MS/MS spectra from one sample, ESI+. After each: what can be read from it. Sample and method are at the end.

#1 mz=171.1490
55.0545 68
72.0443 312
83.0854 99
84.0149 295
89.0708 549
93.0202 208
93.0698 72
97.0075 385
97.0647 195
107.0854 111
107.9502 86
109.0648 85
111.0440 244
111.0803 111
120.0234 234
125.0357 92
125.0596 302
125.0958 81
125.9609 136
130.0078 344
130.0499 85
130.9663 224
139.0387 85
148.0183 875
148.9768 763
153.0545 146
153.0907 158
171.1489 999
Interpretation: The ion is C9H19N2O+. This scan alone may not settle the call. Some main peaks are unassigned, so the spectrum may be mixed. Eluted at 0.8 min.

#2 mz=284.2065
89.0596 710 C4H9O2+ (C8H21NO4 lost)
90.0630 30
133.0858 511 C6H13O3+ (C6H17NO3 lost)
134.0891 30
151.0962 42 C6H15O4+ (C6H15NO2 lost)
177.1119 106
195.1226 37
239.1486 999 C10H23O6+ (C2H7N lost)
240.1519 72
284.2067 30 C12H30NO6+ precursor
Interpretation: Tentatively 3,6,9,12,15-Pentaoxaheptadecan-1-ol, CCOCCOCCOCCOCCOCCO (C12H26O6, [M+NH4]+). Class: Organooxygen compounds. Estimated probability 0.55. Eluted at 0.8 min.
Possible structures for C12H26O6 [M+NH4]+ (probability): 3,6,9,12,15-Pentaoxaheptadecan-1-ol, CCOCCOCCOCCOCCOCCO (55%) | none of these (45%)

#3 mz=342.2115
57.0703 22
59.0495 21
87.0439 121 C4H7O2+
89.0596 156 C4H9O2+
91.0541 20
95.0492 22
103.0387 240 C4H7O3+
105.0334 647 C7H5O+
131.0704 68 C6H11O3+
133.0861 94 C6H13O3+
147.0651 95 C6H11O4+ (C8H21NO4 lost)
163.0751 999 C10H11O2+ (C4H21NO6 lost)
177.1122 66 C8H17O4+ (C6H15NO4 lost)
181.0493 465 C9H9O4+ (C5H23NO4 lost)
215.0359 28
263.0722 21
279.1435 67 C12H23O7+ (C2H9NO lost)
297.1541 269 C12H25O8+ (C2H7N lost)
300.8854 22
301.0235 25
301.9005 24
342.2148 22 C14H32NO8+ precursor
Interpretation: C14H32NO8+; most likely C14H28O8 as [M+NH4]+. No structure assigned. Estimated probability 0.85. Eluted at 0.9 min.
Possible structures for C14H28O8 [M+NH4]+ (probability): CCOC(=O)COCCOCCOCCOCCOCCO (12%) | none of these (88%)

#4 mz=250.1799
58.0654 54 C3H8N+ (C12H16O2 lost)
69.0700 19
91.0541 555 C7H7+ (C8H17NO2 lost)
92.0575 26
114.0913 37 C6H12NO+ (C9H12O lost)
115.0752 23 C6H11O2+ (C9H13N lost)
136.1119 30 C9H14N+ (C6H10O2 lost)
148.0181 12
158.1174 237 C8H16NO2+ (C7H8 lost)
250.1799 999 C15H24NO2+ precursor
Interpretation: C15H24NO2+; most likely C15H24NO2 as [M]+. No structure assigned. Class: Benzene and substituted derivatives. Estimated probability 0.89. Eluted at 0.9 min.
Possible structures for C15H24NO2 [M]+ (probability): C[N+](C)(CCCCCC(=O)O)Cc1ccccc1 (in silico) (23%) | none of these (77%)

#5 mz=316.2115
62.0602 27 C2H8NO+
81.0699 32 C6H9+
84.0808 33 C5H10N+
85.0647 36 C5H9O+
87.0440 147 C4H7O2+
99.0440 21
102.0913 518 C5H12NO+
105.0334 21
115.0388 39 C5H7O3+
123.1167 146 C9H15+ (C7H15NO5 lost)
128.1067 24 C7H14NO+ (C9H16O4 lost)
149.0596 126 C9H9O2+ (C7H21NO3 lost)
150.0629 99
156.9941 22
159.0650 99 C7H11O4+ (C9H19NO lost)
175.0050 35
175.0963 38 C8H15O4+ (C8H15NO lost)
176.0914 147 C7H14NO4+ (C9H16O lost)
213.0206 42
216.1228 544 C10H18NO4+ (C6H12O lost)
217.1263 31
218.9948 148
237.0049 32
245.0104 35
257.0105 68
275.0213 116
293.0314 93
316.2114 999 C16H30NO5+ precursor
Interpretation: C16H30NO5+; most likely C16H29NO5 as [M+H]+. No structure assigned. Estimated probability 0.85. Eluted at 0.9 min.
Possible structures for C16H29NO5 [M+H]+ (probability): COC(=O)CCC(=O)OCCN1C(C)(C)CC(O)CC1(C)C (38%) | C=C(CC(=O)OC)OOCCN1C(C)(C)CC(O)CC1(C)C (15%) | none of these (47%)

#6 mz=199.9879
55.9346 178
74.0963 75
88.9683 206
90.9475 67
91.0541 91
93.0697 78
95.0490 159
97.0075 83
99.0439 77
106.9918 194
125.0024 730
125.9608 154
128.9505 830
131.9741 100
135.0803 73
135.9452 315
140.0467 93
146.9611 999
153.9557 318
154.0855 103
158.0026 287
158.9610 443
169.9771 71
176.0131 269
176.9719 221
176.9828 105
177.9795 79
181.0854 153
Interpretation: Likely iron adduct ion: FeC5H8N2O3+. Estimated probability 0.95. Eluted at 0.9 min.

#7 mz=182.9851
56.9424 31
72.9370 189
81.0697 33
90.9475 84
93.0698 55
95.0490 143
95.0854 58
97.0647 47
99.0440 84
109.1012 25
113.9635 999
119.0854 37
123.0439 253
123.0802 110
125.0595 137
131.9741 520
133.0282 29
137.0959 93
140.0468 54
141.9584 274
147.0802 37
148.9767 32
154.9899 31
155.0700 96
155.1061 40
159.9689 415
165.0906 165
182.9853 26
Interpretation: Likely iron adduct ion: FeC5H7N2O2+. This scan alone may not settle the call. Estimated probability 0.92. Eluted at 0.9 min.

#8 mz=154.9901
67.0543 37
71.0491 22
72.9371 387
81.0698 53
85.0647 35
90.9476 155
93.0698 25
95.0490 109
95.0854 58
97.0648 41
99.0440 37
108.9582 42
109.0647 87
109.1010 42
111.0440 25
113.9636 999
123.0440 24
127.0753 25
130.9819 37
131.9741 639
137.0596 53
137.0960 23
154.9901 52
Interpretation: Likely inorganic or metal-containing ion. Estimated probability 0.80. Eluted at 0.9 min.

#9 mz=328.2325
87.0439 21
89.0596 881 C4H9O2+
90.0631 21
107.0703 26
133.0858 642 C6H13O3+ (C8H21NO4 lost)
134.0892 20
159.0827 24
177.1120 228 C8H17O4+ (C6H17NO3 lost)
195.1229 50 C8H19O5+ (C6H15NO2 lost)
239.1485 45 C10H23O6+ (C4H11NO lost)
264.8725 22
283.1748 999 C12H27O7+ (C2H7N lost)
284.1783 69
328.2341 91 C14H34NO7+ precursor
Interpretation: Tentatively CCOCCOCCOCCOCCOCCOCCO (C14H30O7, [M+NH4]+). Class: Organooxygen compounds. Estimated probability 0.63. Eluted at 0.9 min.
Possible structures for C14H30O7 [M+NH4]+ (probability): CCOCCOCCOCCOCCOCCOCCO (63%) | none of these (37%)

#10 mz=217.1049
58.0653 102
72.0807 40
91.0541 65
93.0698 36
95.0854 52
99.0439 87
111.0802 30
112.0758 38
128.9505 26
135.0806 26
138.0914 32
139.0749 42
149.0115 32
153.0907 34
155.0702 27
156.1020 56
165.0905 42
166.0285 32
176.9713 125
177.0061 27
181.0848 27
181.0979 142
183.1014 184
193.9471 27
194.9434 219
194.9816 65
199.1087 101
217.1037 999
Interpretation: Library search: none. Formula: undetermined. Neutral losses: 2 H2O to 181.0848. Low-mass fragments fit 138.0914 C8H12NO+, 112.0758 C6H10NO+, 111.0802 C7H11O+, 95.0854 C7H11+, 93.0698 C7H9+, 91.0541 C7H7+, 72.0807 C4H10N+, 58.0653 C3H8N+. Often a marker: 91.0541 (benzyl or tropylium); isomers are possible. Eluted at 0.9 min.

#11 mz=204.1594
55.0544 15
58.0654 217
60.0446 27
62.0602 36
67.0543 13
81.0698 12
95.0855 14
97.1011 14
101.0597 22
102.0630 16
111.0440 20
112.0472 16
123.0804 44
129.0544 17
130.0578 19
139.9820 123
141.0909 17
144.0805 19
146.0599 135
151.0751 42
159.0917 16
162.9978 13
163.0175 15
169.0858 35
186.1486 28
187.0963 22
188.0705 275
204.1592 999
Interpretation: Ion formula probably C10H22NO3+. This scan alone may not settle the call. Eluted at 0.9 min.

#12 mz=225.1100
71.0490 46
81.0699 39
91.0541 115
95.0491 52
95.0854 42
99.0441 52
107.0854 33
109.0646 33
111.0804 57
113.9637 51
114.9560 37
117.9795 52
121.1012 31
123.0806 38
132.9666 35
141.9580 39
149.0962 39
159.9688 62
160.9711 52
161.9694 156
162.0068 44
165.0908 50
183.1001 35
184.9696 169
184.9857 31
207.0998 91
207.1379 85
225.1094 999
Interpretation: Ion formula probably C10H18NaO4+. This scan alone may not settle the call. Eluted at 0.9 min.

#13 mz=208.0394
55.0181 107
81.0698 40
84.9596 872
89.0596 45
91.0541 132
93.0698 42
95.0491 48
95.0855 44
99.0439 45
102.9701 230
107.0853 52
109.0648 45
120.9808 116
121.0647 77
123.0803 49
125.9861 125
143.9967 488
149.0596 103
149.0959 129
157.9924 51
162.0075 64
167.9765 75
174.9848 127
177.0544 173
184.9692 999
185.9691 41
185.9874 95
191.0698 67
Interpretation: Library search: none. Formula: undetermined. Low-mass fragments fit 55.0181 C3H3O+. Eluted at 0.9 min.

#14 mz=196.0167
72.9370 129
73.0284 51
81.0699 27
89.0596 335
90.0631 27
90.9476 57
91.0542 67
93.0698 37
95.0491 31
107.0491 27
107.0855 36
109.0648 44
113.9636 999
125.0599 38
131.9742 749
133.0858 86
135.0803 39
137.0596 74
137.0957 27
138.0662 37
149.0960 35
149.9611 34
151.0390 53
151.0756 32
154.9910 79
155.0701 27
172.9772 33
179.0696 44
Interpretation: Likely iron adduct ion: FeC6H10N3O+. Estimated probability 0.73. Eluted at 0.9 min.

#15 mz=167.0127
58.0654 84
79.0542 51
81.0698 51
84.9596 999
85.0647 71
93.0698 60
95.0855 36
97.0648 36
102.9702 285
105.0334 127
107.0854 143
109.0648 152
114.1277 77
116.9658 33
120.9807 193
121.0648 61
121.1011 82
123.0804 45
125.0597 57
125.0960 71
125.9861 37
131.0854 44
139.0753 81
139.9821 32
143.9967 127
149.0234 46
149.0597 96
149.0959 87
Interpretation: Likely inorganic or metal-containing ion. This scan alone may not settle the call. Estimated probability 0.78. Eluted at 0.9 min.

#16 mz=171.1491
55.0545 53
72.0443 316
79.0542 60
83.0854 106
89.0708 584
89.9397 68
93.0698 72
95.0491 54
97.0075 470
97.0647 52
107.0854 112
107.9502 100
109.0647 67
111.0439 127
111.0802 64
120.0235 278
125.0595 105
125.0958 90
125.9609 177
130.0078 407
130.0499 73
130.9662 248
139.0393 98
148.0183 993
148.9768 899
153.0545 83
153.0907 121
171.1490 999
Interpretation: Ion formula probably C9H19N2O+. This scan alone may not settle the call. Some main peaks are unassigned, so the spectrum may be mixed. Eluted at 1.0 min.

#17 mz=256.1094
57.0701 25
58.0653 27
67.0543 23
69.0700 35
71.0491 22
81.0697 29
83.0489 24
87.0441 36
89.0596 299
91.0541 999 C7H7+ (C6H12ClNO2 lost)
92.0576 52
93.0697 26
95.0491 36
95.0855 39
97.0648 25
99.0439 36
109.0647 37
109.1008 22
111.0800 32
125.0155 38
130.0861 425 C6H12NO2+ (C7H7Cl lost)
133.0858 185
135.1162 25
164.0469 115 C6H11ClNO2+ (C7H8 lost)
177.1115 25
237.1094 24
239.1485 226
256.1093 651 C13H19ClNO2+ precursor
Interpretation: Ion formula probably C13H19ClNO2+. This spectrum alone may not be enough to confirm it. Estimated probability 0.69. Eluted at 1.0 min.
Possible structures for C13H18ClNO2 [M+H]+ (probability): Radafaxine, CC1NC(C)(C)COC1(O)c1cccc(Cl)c1 (23%) | hydroxybupropion, CC(NC(C)(C)CO)C(=O)c1cccc(Cl)c1 (4%) | 2-(4-chlorophenyl)-3,5,5-trimethylmorpholin-2-ol, CC1NC(C)(C)COC1(O)c1ccc(Cl)cc1 (4%) | none of these (69%)

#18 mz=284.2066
87.0440 23
89.0596 999 C4H9O2+ (C8H21NO4 lost)
90.0629 54
99.0439 20
103.0390 22
107.0701 24
118.0861 38
133.0858 488 C6H13O3+ (C6H17NO3 lost)
134.0890 40
151.0960 32
177.1121 100
195.1224 35
225.0909 32
239.1486 430 C10H23O6+ (C2H7N lost)
240.1516 28
253.0854 97
Interpretation: Tentatively 3,6,9,12,15-Pentaoxaheptadecan-1-ol, CCOCCOCCOCCOCCOCCO (C12H26O6, [M+NH4]+). Class: Organooxygen compounds. Estimated probability 0.54. Eluted at 1.0 min.
Possible structures for C12H26O6 [M+NH4]+ (probability): 3,6,9,12,15-Pentaoxaheptadecan-1-ol, CCOCCOCCOCCOCCOCCO (54%) | none of these (46%)

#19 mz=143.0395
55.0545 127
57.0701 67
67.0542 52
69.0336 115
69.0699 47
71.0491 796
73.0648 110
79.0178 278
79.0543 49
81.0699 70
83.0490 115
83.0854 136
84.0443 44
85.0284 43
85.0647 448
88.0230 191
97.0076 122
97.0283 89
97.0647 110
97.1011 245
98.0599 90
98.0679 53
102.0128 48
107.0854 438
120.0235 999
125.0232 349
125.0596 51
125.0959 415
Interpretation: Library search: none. Formula: undetermined. Low-mass fragments fit 98.0599 C5H8NO+, 97.0647 C6H9O+, 83.0490 C5H7O+, 81.0699 C6H9+, 71.0491 C4H7O+, 69.0336 C4H5O+, 67.0542 C5H7+. Eluted at 1.0 min.

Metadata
Source given for the study: built environment
Instrument: Q Exactive
Setting: research building
Material: metal surface swab
Extract: 50% ethanol
Surface location: door_handle_lab
Method: C18 positive ESI Q Exactive Plus
Dataset: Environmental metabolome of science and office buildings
